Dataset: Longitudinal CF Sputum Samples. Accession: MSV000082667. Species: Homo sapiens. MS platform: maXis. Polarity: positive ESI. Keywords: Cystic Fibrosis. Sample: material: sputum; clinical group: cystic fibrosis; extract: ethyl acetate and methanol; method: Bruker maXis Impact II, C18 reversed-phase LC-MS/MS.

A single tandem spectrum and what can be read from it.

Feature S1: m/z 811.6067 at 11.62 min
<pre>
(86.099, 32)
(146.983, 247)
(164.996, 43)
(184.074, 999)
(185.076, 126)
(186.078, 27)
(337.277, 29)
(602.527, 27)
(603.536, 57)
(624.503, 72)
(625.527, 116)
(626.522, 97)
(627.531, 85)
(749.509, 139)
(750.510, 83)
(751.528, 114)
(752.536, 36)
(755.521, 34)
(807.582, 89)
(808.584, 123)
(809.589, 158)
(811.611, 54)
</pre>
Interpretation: A weak lead: PC 38:4, C46H84NO8P, [M+H]+. The selected precursor is its M+1 isotope peak.
